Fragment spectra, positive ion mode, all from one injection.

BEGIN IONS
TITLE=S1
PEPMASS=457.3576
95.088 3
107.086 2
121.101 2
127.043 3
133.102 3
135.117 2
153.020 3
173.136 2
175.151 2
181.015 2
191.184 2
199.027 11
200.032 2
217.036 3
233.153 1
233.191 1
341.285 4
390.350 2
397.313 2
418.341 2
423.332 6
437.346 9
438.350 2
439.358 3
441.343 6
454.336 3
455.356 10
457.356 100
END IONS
Ion formula probably C30H47O3+. The selected precursor is its M+2 isotope peak. It comes off at 8.2 min.

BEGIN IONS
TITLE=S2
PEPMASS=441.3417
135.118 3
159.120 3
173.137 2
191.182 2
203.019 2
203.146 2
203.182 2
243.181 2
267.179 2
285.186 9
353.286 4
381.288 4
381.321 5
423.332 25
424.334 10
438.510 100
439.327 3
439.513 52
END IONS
Ion formula probably C29H45O3+. This scan alone may not settle the call. Some main peaks are unassigned, so the spectrum may be mixed. It comes off at 8.3 min.

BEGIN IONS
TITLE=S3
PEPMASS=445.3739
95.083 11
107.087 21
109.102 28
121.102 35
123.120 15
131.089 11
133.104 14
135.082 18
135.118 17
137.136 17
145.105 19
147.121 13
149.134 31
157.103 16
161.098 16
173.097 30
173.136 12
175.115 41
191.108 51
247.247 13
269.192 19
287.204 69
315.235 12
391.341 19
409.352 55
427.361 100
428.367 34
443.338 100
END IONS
Neutral losses: H2O to 427.361, 2 H2O to 409.352, 3 H2O to 391.341. By mass alone: 149.134 C11H17+, 135.118 C10H15+, 121.102 C9H13+, 109.102 C8H13+, 107.087 C8H11+. Formula: undetermined. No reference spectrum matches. It comes off at 8.3 min.

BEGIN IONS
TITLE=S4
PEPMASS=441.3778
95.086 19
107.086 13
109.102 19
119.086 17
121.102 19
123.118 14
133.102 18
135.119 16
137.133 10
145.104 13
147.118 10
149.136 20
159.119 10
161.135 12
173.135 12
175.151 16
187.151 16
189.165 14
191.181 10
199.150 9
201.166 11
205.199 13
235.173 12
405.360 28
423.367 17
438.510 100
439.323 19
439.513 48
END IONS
Composition C30H49O2+; not identified further. This scan alone may not settle the call. Some main peaks are unassigned, so the spectrum may be mixed. It comes off at 8.4 min.

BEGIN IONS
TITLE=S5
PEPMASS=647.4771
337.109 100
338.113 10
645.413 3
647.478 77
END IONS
Formula candidates: C34H68N2O7P+ (80% of fragment height). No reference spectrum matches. It comes off at 8.4 min.

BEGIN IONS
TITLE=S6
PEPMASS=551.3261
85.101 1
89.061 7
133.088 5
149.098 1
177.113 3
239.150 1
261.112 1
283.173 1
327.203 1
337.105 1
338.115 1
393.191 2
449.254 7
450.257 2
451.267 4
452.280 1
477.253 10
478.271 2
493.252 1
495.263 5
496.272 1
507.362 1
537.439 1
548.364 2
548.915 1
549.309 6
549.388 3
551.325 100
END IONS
C33H44FN2O4+; most likely C33H43FN2O4 as [M+H]+. No structure assigned. This scan alone may not settle the call. Estimated probability 0.71. It comes off at 8.5 min.
Fragment ions: 551.325 C33H44FN2O4+ (precursor); 495.263 C29H36FN2O4+ (C4H8 lost); 493.252 C29H34FN2O4+ (C4H10 lost); 478.271 C30H37FNO3+ (C3H7NO lost); 477.253 C29H34FN2O3+ (C4H10O lost); 452.280 C28H38NO4+ (C5H6FN lost); 338.115 C20H17FNO3+; 327.203 C20H27N2O2+; 261.112 C15H17O4+; 149.098 C7H14FO2+; 85.101 C6H13+
Possible structures for C33H43FN2O4 [M+H]+ (probability): Cc1nc2c(cc(C3CCC(C)(C)CC3)n2C)c(-c2cc(F)c3c(c2C)CCCO3)c1C(OC(C)(C)C)C(=O)O 0.27; other 0.73

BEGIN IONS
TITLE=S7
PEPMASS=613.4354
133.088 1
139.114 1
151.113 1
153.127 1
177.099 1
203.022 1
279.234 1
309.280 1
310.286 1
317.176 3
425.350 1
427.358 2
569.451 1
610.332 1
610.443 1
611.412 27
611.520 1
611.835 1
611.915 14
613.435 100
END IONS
Composition C32H62NaO9+; not identified further. This ion alone may not settle the call. It comes off at 8.6 min.

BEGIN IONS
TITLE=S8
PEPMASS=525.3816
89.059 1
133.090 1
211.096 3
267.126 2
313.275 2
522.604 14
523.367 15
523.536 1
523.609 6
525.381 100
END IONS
Ion formula probably C28H54NaO7+. This scan alone may not settle the call. It comes off at 8.6 min.

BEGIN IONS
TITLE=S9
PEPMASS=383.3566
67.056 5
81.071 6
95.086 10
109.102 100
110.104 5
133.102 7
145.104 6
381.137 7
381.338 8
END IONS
C24H47O3+; most likely C24H46O3 as [M+H]+. No structure assigned. Estimated probability 0.79. It comes off at 8.7 min.
Fragment ions: 133.102 C10H13+; 109.102 C8H13+; 95.086 C7H11+; 81.071 C6H9+; 67.056 C5H7+

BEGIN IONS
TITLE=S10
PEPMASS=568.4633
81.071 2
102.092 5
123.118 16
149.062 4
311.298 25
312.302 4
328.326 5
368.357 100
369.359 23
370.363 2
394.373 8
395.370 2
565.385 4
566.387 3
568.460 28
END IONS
Ion formula probably C33H62NO6+. Some main peaks are unassigned, so the spectrum may be mixed. It comes off at 8.7 min.

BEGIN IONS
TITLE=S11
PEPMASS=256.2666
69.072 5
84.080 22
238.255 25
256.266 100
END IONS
C16H34NO+; most likely C16H33NO as [M+H]+. No structure assigned. This scan alone may not settle the call. Estimated probability 0.75. It comes off at 8.7 min.
Fragment ions: 238.255 C16H32N+ (H2O lost); 84.080 C5H10N+

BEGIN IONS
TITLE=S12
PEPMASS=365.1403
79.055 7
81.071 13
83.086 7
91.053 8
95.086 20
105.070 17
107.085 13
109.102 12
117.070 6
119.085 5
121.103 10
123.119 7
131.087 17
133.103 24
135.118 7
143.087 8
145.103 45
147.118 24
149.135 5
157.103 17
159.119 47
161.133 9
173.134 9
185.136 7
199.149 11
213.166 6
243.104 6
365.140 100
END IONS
Ion formula probably C22H21O5+. Estimated probability 0.64. It comes off at 8.8 min.
Fragment ions: 365.140 C22H21O5+ (precursor); 243.104 C15H15O3+; 159.119 C12H15+; 157.103 C12H13+; 147.118 C11H15+; 143.087 C11H11+; 135.118 C10H15+; 131.087 C10H11+; 121.103 C9H13+; 119.085 C9H11+; 117.070 C9H9+; 109.102 C8H13+; 107.085 C8H11+; 105.070 C8H9+; 95.086 C7H11+; 91.053 C7H7+; 83.086 C6H11+; 81.071 C6H9+; 79.055 C6H7+

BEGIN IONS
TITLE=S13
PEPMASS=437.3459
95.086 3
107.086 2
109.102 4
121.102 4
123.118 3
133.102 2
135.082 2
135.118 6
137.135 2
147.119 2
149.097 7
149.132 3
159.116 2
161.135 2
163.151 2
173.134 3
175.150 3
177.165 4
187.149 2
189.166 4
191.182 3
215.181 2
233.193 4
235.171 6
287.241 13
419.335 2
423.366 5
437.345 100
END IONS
Composition C30H45O2+; not identified further. This scan alone may not settle the call. Estimated probability 0.95. It comes off at 8.9 min.
Fragment ions: 437.345 C30H45O2+ (precursor); 419.335 C30H43O+ (H2O lost); 235.171 C15H23O2+; 215.181 C16H23+; 189.166 C14H21+; 187.149 C14H19+; 177.165 C13H21+; 175.150 C13H19+; 173.134 C13H17+; 159.116 C12H15+; 149.132 C11H17+; 149.097 C10H13O+; 135.118 C10H15+; 133.102 C10H13+; 123.118 C9H15+; 121.102 C9H13+; 109.102 C8H13+; 107.086 C8H11+; 95.086 C7H11+
Possible structures for C30H44O2 [M+H]+ (probability): CC1CCC2(C)CCC3(C)C(=CC(=O)C4C5(C)C=CC(=O)C(C)(C)C5CCC43C)C2C1C (in silico) 0.10; CC1(C)CCC2(C)CCC3(C)C(=CC(=O)C4C5(C)C=CC(=O)C(C)(C)C5CCC43C)C2C1 (in silico) 0.09; other 0.81

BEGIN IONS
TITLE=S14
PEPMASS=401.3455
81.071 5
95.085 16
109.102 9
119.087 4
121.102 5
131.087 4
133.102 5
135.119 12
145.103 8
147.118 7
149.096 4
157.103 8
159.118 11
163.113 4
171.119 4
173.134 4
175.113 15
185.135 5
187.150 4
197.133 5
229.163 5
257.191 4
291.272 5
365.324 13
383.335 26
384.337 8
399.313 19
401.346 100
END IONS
C27H45O2+; most likely C27H44O2 as [M+H]+. No structure assigned. Likely class: Steroids and steroid derivatives. This scan alone may not settle the call. Estimated probability 0.85. It comes off at 8.9 min.
Fragment ions: 401.346 C27H45O2+ (precursor); 383.335 C27H43O+ (H2O lost); 365.324 C27H41+ (2 H2O lost); 257.191 C18H25O+; 197.133 C15H17+; 187.150 C14H19+; 175.113 C12H15O+; 173.134 C13H17+; 163.113 C11H15O+; 159.118 C12H15+; 157.103 C12H13+; 149.096 C10H13O+; 147.118 C11H15+; 133.102 C10H13+; 131.087 C10H11+; 121.102 C9H13+; 119.087 C9H11+; 109.102 C8H13+; 95.085 C7H11+; 81.071 C6H9+
Possible structures for C27H44O2 [M+H]+ (probability): 7-Oxocholesterol, CC(C)CCCC(C)C1CCC2C3C(=O)C=C4CC(O)CCC4(C)C3CCC12C 0.30; CC(C)CCCC(C)C1CCC2C3CC(=O)C4C(=O)CCCC4(C)C3CCC12C 0.06; CC(C)CCCC(C)C1CCC2C3C(=O)C=C4CCCC(O)C4(C)C3CCC12C 0.06; other 0.58

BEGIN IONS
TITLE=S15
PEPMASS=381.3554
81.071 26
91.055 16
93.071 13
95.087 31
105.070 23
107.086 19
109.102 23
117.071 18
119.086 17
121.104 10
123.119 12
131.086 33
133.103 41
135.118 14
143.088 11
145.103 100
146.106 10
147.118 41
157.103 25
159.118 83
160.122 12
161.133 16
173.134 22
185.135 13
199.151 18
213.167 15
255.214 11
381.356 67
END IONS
C28H45+; most likely C28H48O2 as [M+H-2H2O]+. No structure assigned. Estimated probability 0.72. It comes off at 9.0 min.
Fragment ions: 381.356 C28H45+ (precursor); 161.133 C12H17+; 159.118 C12H15+; 157.103 C12H13+; 147.118 C11H15+; 145.103 C11H13+; 135.118 C10H15+; 133.103 C10H13+; 131.086 C10H11+; 119.086 C9H11+; 117.071 C9H9+; 109.102 C8H13+; 107.086 C8H11+; 105.070 C8H9+; 95.087 C7H11+; 93.071 C7H9+; 91.055 C7H7+; 81.071 C6H9+

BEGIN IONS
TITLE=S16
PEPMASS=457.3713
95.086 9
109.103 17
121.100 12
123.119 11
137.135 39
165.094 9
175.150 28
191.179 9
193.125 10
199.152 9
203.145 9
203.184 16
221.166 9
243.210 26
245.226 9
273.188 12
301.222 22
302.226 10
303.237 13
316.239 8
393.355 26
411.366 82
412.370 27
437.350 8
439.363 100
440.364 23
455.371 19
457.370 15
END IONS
C30H49O3+; most likely C30H48O3 as [M+H]+. No structure assigned. It comes off at 9.0 min.

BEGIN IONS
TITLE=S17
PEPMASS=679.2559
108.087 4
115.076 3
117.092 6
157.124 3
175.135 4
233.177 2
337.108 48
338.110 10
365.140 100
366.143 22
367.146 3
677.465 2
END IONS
Formula candidates: C40H39O10+ (84% of fragment height). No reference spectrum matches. It comes off at 9.0 min.

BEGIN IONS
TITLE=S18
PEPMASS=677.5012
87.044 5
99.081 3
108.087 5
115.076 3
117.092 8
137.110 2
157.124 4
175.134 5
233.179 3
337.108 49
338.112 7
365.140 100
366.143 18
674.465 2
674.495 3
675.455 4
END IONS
Ion formula probably C37H70N2NaO7+. This scan alone may not settle the call. It comes off at 9.0 min.

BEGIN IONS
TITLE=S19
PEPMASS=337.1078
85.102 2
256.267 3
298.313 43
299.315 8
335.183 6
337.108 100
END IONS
Ion formula probably C18H18NaO5+. This scan alone may not settle the call. It comes off at 9.1 min.

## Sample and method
Species: Homo sapiens
Instrument: maXis
Preparation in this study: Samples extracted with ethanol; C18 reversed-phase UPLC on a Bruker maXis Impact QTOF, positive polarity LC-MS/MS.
Clinical group: healthy late preterm infant
Method: C18 RP-UPLC maXis Impact positive mode
Material: oral cavity swab
Repository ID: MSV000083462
